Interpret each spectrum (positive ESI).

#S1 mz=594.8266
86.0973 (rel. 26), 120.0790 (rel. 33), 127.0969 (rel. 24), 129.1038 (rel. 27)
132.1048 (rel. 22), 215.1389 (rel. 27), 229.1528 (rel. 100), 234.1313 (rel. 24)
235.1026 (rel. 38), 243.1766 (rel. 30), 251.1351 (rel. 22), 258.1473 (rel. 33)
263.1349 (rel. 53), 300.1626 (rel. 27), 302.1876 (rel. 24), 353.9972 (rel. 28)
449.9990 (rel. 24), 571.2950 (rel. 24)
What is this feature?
Low-mass fragments fit 86.0973 C5H12N+. tR 4.5 min.

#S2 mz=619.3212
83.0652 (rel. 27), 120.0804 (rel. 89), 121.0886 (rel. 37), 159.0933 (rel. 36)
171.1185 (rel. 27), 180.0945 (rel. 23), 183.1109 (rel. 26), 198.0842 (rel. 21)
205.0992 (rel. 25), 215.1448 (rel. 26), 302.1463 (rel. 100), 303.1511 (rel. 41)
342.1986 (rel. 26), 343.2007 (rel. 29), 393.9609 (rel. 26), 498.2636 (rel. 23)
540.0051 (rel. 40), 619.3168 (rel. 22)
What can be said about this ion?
Low-mass fragments fit 120.0804 C8H10N+. tR 4.4 min.

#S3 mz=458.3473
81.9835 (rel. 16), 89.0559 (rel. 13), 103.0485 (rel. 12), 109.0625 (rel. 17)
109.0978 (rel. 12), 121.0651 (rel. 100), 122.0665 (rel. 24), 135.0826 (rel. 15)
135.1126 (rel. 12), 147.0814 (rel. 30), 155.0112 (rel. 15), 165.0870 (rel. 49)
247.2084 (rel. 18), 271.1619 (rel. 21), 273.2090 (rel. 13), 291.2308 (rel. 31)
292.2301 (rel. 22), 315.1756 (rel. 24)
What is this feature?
Ion formula probably C25H48NO6+. Much of the strong signal is not assigned to this ion. tR 7.4 min.

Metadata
Organism: Homo sapiens
Mass spectrometer: maXis
Sample metadata: method: C18 reversed-phase, positive ESI, maXis qTOF; material: sputum
Title: Cross Sectional CF Sputum Samples
Keywords: cystic fibrosis, sputum
MassIVE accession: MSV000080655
